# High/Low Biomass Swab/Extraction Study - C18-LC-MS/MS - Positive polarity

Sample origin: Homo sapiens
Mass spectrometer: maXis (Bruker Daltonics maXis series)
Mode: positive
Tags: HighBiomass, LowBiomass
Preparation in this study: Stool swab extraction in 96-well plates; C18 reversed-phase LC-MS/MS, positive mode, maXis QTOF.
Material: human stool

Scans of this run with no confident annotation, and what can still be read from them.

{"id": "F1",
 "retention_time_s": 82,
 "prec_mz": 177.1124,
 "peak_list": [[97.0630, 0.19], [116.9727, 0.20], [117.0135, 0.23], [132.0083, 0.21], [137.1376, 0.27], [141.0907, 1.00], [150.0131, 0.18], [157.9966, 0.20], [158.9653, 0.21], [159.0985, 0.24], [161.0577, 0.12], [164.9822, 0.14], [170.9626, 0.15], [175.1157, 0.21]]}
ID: Best ion formula, uncertain: C8H17O4+. Some main peaks are unassigned, so the spectrum may be mixed.

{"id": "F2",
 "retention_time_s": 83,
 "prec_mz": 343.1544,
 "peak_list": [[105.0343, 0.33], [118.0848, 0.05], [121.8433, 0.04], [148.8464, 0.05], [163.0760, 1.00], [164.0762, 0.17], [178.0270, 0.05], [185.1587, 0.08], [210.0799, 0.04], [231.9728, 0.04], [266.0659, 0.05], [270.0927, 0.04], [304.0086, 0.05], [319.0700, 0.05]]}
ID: [M+H]+ of C20H22O5; best candidate, uncertain: Di(propylene glycol) dibenzoate, CC(COCC(C)OC(=O)c1ccccc1)OC(=O)c1ccccc1. Class: Benzene and substituted derivatives. Confidence 0.54.
Peak assignments: 105.0343 C7H5O+ | 163.0760 C10H11O2+
Possible structures for C20H22O5 [M+H]+ (probability): Di(propylene glycol) dibenzoate, CC(COCC(C)OC(=O)c1ccccc1)OC(=O)c1ccccc1: 54% | 2-(2-benzoyloxypropoxy)propyl benzoate, CC(COC(=O)c1ccccc1)OCC(C)OC(=O)c1ccccc1: 7% | 3-(3-benzoyloxypropoxy)propyl benzoate, O=C(OCCCOCCCOC(=O)c1ccccc1)c1ccccc1: 6% | other: 33%

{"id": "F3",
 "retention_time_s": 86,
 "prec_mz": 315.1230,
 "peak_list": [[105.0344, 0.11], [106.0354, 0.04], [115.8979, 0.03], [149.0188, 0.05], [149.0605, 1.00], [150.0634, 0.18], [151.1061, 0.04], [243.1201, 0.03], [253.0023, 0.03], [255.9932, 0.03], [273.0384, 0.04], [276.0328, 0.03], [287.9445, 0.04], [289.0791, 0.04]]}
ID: Ion C18H19O5+, likely [M+H]+ of C18H18O5; structure open. Confidence 0.72.
Peak assignments: 105.0344 C7H5O+ | 149.0605 C9H9O2+
Possible structures for C18H18O5 [M+H]+ (probability): Diethylene glycol dibenzoate, O=C(OCCOCCOC(=O)c1ccccc1)c1ccccc1: 43% | 3-(3,4-dimethoxyphenyl)-7-methoxy-2,3-dihydrochromen-4-one, COc1ccc2c(c1)OCC(c1ccc(OC)c(OC)c1)C2=O: 4% | other: 53%

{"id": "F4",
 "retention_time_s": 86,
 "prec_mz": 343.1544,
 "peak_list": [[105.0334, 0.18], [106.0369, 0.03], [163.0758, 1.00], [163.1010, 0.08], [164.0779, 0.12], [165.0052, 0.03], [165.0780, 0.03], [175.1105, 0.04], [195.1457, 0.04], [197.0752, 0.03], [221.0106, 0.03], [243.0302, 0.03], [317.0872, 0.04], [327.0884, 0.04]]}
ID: [M+H]+ of C20H22O5; best candidate, uncertain: Di(propylene glycol) dibenzoate, CC(COCC(C)OC(=O)c1ccccc1)OC(=O)c1ccccc1. A better scan would help confirm this. Confidence 0.59.
Peak assignments: 105.0334 C7H5O+ | 163.0758 C10H11O2+
Possible structures for C20H22O5 [M+H]+ (probability): Di(propylene glycol) dibenzoate, CC(COCC(C)OC(=O)c1ccccc1)OC(=O)c1ccccc1: 59% | 2-(2-benzoyloxypropoxy)propyl benzoate, CC(COC(=O)c1ccccc1)OCC(C)OC(=O)c1ccccc1: 6% | other: 35%

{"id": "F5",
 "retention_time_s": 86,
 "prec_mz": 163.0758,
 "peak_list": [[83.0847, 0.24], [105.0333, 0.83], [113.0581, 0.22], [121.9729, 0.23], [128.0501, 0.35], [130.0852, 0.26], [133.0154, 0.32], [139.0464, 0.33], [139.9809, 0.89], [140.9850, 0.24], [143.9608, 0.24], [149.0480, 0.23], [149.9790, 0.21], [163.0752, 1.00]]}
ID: Best ion formula, uncertain: C10H11O2+. Possibly formed in the source. Some main peaks are unassigned, so the spectrum may be mixed.

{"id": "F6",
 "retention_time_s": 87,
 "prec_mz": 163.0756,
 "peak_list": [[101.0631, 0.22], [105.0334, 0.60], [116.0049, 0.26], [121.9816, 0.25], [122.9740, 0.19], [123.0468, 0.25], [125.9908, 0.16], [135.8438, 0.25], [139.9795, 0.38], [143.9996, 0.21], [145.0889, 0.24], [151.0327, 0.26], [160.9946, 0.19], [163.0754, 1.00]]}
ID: Best ion formula, uncertain: C10H11O2+. Possibly formed in the source. Some main peaks are unassigned, so the spectrum may be mixed.

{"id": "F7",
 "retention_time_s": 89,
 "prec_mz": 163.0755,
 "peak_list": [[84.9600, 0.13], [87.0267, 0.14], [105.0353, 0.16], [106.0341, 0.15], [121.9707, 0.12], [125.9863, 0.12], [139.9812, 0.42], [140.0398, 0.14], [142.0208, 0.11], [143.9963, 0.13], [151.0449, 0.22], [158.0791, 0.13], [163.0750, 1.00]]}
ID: Best ion formula, uncertain: C10H11O2+. A better scan would help confirm this. Some main peaks are unassigned, so the spectrum may be mixed.

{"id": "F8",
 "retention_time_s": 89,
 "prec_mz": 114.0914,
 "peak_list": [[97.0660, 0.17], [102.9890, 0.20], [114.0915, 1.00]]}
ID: Best ion formula, uncertain: C6H12NO+. A better scan would help confirm this.

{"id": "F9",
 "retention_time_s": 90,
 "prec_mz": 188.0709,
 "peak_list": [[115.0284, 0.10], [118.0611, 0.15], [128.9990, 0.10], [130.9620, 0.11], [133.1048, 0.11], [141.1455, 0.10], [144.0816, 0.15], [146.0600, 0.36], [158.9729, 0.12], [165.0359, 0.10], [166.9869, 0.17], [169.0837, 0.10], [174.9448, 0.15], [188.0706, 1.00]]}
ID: The ion is C11H10NO2+.

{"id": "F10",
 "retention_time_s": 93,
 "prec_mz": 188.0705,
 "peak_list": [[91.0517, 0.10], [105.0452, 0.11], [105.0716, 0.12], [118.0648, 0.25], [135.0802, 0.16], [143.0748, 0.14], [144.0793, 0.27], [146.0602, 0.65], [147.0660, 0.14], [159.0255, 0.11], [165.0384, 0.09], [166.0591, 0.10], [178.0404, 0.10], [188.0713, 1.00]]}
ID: The ion is C11H10NO2+.

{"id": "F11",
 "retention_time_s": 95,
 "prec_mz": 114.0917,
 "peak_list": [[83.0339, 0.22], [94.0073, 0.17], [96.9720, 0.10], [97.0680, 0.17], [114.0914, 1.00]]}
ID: Best ion formula, uncertain: C6H12NO+.

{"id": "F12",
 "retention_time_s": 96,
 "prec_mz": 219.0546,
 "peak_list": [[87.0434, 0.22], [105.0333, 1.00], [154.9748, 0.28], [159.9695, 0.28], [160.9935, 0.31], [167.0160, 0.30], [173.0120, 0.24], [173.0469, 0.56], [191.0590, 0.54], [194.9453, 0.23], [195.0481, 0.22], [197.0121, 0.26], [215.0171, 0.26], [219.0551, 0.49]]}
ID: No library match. No confident formula. Neutral losses: CO to 191.0590, C2H6O to 173.0120.

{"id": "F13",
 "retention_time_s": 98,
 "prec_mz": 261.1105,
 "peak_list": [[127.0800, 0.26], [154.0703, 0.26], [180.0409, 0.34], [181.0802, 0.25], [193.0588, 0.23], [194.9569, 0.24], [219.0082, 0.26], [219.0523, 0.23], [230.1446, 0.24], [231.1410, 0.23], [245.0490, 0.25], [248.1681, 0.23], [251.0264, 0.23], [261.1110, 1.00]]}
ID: Best ion formula, uncertain: C13H18NaO4+. Another ion of the same compound would help confirm this. Some main peaks are unassigned, so the spectrum may be mixed.

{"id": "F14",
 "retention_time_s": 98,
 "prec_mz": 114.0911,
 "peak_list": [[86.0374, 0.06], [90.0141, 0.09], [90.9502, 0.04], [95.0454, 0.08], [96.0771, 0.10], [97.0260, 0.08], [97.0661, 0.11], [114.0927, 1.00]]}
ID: The ion is C6H12NO+.

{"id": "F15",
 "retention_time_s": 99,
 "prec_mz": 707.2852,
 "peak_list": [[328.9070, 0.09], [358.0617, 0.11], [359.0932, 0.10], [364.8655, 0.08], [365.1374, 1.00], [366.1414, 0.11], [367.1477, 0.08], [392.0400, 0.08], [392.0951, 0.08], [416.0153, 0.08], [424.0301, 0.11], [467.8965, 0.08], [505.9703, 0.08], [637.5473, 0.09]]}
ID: Best ion formula, uncertain: C40H44NaO10+. Another ion of the same compound would help confirm this. Confidence 0.80.
